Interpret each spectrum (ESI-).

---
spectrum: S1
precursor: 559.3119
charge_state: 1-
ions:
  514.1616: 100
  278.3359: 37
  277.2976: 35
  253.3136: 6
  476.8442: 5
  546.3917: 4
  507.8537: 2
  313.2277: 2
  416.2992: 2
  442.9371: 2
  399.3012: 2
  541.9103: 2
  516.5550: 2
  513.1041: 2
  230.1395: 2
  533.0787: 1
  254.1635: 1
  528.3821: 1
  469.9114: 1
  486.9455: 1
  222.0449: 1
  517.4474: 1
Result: Best ion formula, uncertain: C28H47O11-. A better scan would help confirm this. Some main peaks are unassigned, so the spectrum may be mixed. Retention time: 81.5 min. Energy setting: 35.

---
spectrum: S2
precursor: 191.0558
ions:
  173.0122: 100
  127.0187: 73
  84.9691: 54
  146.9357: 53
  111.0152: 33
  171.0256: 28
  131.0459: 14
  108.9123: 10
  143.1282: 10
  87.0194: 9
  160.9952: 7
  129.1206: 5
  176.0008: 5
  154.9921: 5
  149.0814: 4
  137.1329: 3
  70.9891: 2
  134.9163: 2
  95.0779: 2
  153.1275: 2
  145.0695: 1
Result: Best ion formula, uncertain: C7H11O6-. Some main peaks are unassigned, so the spectrum may be mixed. The spectrum may be mixed. Retention time: 81.7 min. Energy setting: 35.

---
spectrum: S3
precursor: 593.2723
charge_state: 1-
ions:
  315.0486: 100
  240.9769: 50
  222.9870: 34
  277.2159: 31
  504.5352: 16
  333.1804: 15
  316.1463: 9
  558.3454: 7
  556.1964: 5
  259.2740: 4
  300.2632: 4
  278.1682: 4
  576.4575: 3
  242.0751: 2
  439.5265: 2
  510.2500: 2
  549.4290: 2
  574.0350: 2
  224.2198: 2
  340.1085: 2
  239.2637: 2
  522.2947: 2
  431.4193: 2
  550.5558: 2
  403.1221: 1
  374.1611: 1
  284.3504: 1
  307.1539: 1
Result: Best ion formula, uncertain: C27H46O12P-. Estimated probability 0.74. Retention time: 82.6 min. Energy setting: 35.
Fragment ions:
222.9870 C2H8O10P-
315.0486 C9H16O10P-

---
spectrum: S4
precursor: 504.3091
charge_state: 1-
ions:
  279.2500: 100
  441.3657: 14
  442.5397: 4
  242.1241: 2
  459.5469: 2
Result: Best ion formula, uncertain: C25H47NO7P-. This ion alone may not settle the call. Retention time: 82.6 min. Energy setting: 35.

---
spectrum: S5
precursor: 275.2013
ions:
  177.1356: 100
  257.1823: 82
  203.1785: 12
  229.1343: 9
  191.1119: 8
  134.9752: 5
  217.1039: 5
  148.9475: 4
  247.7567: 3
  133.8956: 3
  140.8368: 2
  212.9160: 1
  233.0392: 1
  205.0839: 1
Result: Best ion formula, uncertain: C18H27O2-. Some main peaks are unassigned, so the spectrum may be mixed. Retention time: 83.2 min. Energy setting: 35.

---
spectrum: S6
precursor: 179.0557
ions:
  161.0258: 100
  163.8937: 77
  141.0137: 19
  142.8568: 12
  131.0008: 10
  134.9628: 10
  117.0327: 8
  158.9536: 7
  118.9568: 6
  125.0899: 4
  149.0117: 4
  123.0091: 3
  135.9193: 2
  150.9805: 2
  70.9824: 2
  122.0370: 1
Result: Best ion formula, uncertain: C6H11O6-. Some main peaks are unassigned, so the spectrum may be mixed. Retention time: 83.4 min. Energy setting: 35.

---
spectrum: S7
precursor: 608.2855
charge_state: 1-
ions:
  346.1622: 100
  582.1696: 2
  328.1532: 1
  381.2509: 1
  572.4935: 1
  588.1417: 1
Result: Tentative formulas, best first: C34H42NO9- 0.47; C27H47NO12P- 0.26. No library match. Retention time: 83.7 min. Energy setting: 35.

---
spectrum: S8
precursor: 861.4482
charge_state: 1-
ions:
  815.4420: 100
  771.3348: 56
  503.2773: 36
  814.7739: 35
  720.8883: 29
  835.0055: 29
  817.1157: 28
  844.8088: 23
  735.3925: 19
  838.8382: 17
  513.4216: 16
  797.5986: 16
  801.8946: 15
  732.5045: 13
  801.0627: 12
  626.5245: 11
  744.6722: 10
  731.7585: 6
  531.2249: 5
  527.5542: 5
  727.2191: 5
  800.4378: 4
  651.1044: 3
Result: Best ion formula, uncertain: C42H69O18-. Some main peaks are unassigned, so the spectrum may be mixed. Retention time: 83.7 min. Energy setting: 35.

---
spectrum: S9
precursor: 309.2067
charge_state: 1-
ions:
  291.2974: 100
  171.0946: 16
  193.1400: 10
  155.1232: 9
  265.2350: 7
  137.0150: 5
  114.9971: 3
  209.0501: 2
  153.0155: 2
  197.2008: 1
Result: Best ion formula, uncertain: C18H29O4-. Some main peaks are unassigned, so the spectrum may be mixed. Retention time: 83.8 min. Energy setting: 35.

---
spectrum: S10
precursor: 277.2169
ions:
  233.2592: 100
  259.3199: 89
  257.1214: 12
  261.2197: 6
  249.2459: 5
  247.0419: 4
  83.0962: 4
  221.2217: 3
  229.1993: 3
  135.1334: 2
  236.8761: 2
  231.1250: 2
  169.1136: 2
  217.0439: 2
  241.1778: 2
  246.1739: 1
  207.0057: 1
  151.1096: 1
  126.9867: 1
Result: Best ion formula, uncertain: C18H29O2-. Some main peaks are unassigned, so the spectrum may be mixed. Retention time: 83.9 min. Energy setting: 35.

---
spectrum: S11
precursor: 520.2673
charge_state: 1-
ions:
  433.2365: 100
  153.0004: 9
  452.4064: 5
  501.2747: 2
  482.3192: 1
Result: Probably LPS 18:2, C24H44NO9P, as [M-H]-. Estimated probability 0.72. Retention time: 83.9 min. Energy setting: 35.
Fragment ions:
433.2365 C21H38O7P- (loss of C3H5NO2)

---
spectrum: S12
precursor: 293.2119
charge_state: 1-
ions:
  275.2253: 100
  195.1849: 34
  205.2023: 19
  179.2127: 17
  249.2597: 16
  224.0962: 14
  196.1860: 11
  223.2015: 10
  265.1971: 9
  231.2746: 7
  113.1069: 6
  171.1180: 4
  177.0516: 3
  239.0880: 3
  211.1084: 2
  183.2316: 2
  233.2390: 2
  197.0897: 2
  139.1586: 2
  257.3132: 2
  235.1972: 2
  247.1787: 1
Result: Best ion formula, uncertain: C18H29O3-. A better scan would help confirm this. Some main peaks are unassigned, so the spectrum may be mixed. Retention time: 83.9 min. Energy setting: 35.

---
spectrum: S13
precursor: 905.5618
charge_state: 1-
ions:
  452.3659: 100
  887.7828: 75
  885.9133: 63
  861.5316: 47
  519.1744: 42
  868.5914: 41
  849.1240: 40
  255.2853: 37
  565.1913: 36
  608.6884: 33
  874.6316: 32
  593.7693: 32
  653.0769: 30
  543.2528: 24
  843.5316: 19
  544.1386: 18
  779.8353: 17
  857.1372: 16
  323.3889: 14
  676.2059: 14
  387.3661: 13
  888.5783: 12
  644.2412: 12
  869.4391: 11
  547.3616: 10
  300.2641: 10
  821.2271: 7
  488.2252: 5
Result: Best ion formula, uncertain: C42H87N2O14P2-. This ion alone may not settle the call. Some main peaks are unassigned, so the spectrum may be mixed. Retention time: 84.0 min. Energy setting: 35.

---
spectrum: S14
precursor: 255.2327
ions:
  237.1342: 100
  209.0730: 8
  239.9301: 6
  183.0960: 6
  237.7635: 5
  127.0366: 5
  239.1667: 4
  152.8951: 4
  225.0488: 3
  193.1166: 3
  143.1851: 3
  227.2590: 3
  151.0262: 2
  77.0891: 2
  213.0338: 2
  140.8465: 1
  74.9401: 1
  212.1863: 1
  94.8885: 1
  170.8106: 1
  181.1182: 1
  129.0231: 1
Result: Best ion formula, uncertain: C16H31O2-. Some main peaks are unassigned, so the spectrum may be mixed. Retention time: 84.2 min. Energy setting: 35.

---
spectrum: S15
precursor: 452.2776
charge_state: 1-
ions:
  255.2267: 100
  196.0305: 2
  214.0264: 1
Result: Best ion formula, uncertain: C21H43NO7P-. Retention time: 84.3 min. Energy setting: 35.

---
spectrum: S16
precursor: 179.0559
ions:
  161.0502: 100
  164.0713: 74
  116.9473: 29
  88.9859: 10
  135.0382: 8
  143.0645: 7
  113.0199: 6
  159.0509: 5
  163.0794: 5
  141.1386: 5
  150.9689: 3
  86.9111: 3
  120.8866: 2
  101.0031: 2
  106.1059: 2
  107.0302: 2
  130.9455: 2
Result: C6H11O6-; most likely C6H12O6 as [M-H]-. No structure assigned. Some main peaks are unassigned, so the spectrum may be mixed. Retention time: 85.2 min. Energy setting: 35.

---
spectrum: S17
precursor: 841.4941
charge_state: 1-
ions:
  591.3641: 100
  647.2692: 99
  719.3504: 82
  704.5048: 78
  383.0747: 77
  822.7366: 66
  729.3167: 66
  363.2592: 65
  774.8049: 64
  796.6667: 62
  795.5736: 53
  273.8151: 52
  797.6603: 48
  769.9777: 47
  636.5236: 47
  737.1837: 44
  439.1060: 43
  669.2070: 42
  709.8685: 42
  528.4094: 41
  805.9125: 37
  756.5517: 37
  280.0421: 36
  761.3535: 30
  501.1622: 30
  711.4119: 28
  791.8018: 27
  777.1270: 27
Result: Best ion formula, uncertain: C44H73O15-. This ion alone may not settle the call. Some main peaks are unassigned, so the spectrum may be mixed. Retention time: 85.3 min. Energy setting: 35.

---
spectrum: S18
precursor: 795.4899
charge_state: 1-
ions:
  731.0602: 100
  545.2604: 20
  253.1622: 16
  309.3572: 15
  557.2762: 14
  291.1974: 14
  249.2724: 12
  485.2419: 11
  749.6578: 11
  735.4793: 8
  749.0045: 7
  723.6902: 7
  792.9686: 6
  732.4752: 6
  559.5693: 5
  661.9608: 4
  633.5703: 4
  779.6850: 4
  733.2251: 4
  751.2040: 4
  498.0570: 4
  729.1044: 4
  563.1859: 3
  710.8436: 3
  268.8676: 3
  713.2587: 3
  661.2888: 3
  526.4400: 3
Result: Best ion formula, uncertain: C43H71O13-. Some main peaks are unassigned, so the spectrum may be mixed. Retention time: 85.5 min. Energy setting: 35.

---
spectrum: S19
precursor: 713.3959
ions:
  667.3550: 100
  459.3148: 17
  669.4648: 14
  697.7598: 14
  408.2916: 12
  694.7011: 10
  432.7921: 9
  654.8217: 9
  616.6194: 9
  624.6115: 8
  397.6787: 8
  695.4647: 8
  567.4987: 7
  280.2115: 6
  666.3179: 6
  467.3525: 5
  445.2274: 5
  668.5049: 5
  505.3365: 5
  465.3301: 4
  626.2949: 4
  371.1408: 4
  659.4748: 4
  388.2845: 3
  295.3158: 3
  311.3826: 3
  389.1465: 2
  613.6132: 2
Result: Mass differences fit C2H6O to 667.3550. Tentative formulas, best first: C46H53N2O5- 0.08. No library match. Retention time: 85.7 min. Energy setting: 35.

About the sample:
Listed for the study as a whole: Petroselinum crispum, blank sample
MS platform: LTQ-FT (Thermo Fisher Scientific)
Sample metadata: treatment: cultivation shelf grown; tissue: shoot; cultivar: Paramount
Data set: LC-MS analysis of parsley
